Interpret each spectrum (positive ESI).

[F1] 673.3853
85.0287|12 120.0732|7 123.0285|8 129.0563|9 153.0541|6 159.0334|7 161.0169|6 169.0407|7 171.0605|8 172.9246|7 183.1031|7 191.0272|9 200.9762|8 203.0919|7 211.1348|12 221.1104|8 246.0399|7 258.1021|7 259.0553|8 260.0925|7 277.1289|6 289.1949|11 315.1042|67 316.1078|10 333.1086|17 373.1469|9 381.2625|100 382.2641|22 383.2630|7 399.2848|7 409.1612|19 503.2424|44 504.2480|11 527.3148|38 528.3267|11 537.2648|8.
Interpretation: Best ion formula, uncertain: C32H58NaO13+. This scan alone may not settle the call. RT = 288 s.
Possible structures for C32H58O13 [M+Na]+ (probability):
Rha-Rha-C10-C10, CCCCCCCC(CC(=O)O)OC(=O)CC(CCCCCCC)OC1OC(C)C(O)C(O)C1OC1OC(C)C(O)C(O)C1O 27%
CCCCCCCC(CC(=O)O)OC(=O)CC(CCCCCCC)OC1OC(C)C(O)C(OC2OC(C)C(O)C(O)C2O)C1O 10%
CCCCCC(C)C(CC(=O)O)OC(=O)CC(OC1OC(C)C(O)C(O)C1OC1OC(C)C(O)C(O)C1O)C(C)CCCCC 7%
other 56%
Annotated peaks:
85.0287 = C4H5O2+
123.0285 = C3H7O5+
129.0563 = C6H9O3+
153.0541 = C8H9O3+
183.1031 = C10H15O3+
203.0919 = C9H15O5+
211.1348 = C12H19O3+
383.2630 = C18H39O8+
399.2848 = C24H40NaO3+
503.2424 = C22H40NaO11+
527.3148 = C26H48NaO9+

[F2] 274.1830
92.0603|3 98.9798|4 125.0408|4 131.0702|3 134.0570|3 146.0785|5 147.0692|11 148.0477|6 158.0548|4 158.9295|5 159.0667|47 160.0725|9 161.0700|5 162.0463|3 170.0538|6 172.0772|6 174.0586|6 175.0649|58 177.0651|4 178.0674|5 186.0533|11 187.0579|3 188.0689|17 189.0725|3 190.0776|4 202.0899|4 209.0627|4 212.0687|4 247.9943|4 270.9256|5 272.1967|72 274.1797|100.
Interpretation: Best ion formula, uncertain: C17H24NO2+. This scan alone may not settle the call. RT = 292 s

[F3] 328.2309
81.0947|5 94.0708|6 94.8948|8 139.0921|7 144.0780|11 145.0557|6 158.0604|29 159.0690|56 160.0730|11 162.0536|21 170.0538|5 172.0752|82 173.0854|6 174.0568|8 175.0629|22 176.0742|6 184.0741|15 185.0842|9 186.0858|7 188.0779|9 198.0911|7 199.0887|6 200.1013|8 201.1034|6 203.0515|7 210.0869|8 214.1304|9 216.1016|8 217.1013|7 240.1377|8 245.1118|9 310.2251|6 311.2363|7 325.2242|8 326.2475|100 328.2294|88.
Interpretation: C21H30NO2+; most likely C21H29NO2 as [M+H]+. No structure assigned. Class: Quinolines and derivatives. RT = 304 s.
Possible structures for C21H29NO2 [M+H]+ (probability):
CCCCCCC=CCCCCc1cc(O)c2ccccc2[n+]1[O-] (in silico) 12%
other 88%
Annotated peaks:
158.0604 = C10H8NO+
162.0536 = C9H8NO2+
172.0752 = C11H10NO+
174.0568 = C10H8NO2+
184.0741 = C12H10NO+
198.0911 = C13H12NO+
216.1016 = C13H14NO2+
240.1377 = C16H18NO+ (loss of C5H12O)
328.2294 = C21H30NO2+ precursor

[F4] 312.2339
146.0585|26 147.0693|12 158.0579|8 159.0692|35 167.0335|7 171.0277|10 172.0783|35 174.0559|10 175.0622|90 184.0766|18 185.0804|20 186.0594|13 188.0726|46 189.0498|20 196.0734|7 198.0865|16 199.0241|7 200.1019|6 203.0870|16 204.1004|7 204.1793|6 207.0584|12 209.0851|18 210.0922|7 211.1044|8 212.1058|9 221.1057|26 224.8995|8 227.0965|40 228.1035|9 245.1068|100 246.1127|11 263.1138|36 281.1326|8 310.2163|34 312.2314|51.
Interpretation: Best ion formula, uncertain: C21H30NO+. This scan alone may not settle the call. Much of the strong signal is not assigned to this ion. RT = 304 s

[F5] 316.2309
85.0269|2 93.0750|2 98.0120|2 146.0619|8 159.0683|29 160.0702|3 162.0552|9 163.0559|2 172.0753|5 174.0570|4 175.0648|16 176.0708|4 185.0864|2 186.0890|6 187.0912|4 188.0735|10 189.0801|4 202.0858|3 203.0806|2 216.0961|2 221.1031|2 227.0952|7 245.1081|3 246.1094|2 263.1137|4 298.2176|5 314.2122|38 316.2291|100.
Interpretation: C20H30NO2+; most likely C20H29NO2 as [M+H]+. No structure assigned. RT = 307 s

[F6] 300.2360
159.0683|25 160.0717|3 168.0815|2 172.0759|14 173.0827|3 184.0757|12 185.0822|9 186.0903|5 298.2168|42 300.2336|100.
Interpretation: Ion formula C20H30NO+; adduct and structure open. RT = 308 s

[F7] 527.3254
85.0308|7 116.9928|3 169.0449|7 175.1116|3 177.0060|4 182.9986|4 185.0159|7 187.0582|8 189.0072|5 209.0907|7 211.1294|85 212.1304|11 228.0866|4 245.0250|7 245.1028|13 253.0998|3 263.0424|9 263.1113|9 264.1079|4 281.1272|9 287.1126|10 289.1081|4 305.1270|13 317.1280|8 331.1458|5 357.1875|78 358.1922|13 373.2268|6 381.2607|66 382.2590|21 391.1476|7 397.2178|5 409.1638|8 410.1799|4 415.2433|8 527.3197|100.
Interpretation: Likely Rha-C10-C10, CCCCCCCC(CC(=O)O)OC(=O)CC(CCCCCCC)OC1OC(C)C(O)C(O)C1O or a close isomer (C26H48O9, [M+Na]+). Class: Fatty Acyls. RT = 308 s.
Possible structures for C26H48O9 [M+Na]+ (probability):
Rha-C10-C10, CCCCCCCC(CC(=O)O)OC(=O)CC(CCCCCCC)OC1OC(C)C(O)C(O)C1O 72%
CCCCCCCCC(OC(=O)CC(CCCCCCC)OC1OC(C)C(O)C(O)C1O)C(=O)O 4%
other 24%
Annotated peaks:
175.1116 = C12H15O+
211.1294 = C10H20NaO3+
245.1028 = C11H17O6+
381.2607 = C20H38NaO5+
397.2178 = C19H34NaO7+
527.3197 = C26H48NaO9+ precursor

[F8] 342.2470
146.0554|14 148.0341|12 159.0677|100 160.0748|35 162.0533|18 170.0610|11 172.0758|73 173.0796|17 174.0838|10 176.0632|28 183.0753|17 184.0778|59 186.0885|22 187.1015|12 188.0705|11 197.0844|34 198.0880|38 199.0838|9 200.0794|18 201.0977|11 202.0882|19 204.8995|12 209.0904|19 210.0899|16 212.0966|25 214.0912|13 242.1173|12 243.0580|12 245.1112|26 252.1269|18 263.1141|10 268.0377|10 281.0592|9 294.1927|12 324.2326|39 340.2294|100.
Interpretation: Best ion formula, uncertain: C22H32NO2+. This scan alone may not settle the call. RT = 311 s.
Annotated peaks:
160.0748 = C10H10NO+
162.0533 = C9H8NO2+
170.0610 = C11H8NO+
172.0758 = C11H10NO+
184.0778 = C12H10NO+
188.0705 = C11H10NO2+
202.0882 = C12H12NO2+
242.1173 = C15H16NO2+
324.2326 = C22H30NO+ (loss of H2O)

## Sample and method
Organism or sample type: Pseudomonas aeruginosa
Mass spectrometer: microTOF LC
Study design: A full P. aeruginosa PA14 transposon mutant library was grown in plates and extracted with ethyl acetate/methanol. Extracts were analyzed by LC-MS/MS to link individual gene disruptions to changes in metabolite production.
Strain: PA14
Extract: ethyl acetate/methanol
Genotype: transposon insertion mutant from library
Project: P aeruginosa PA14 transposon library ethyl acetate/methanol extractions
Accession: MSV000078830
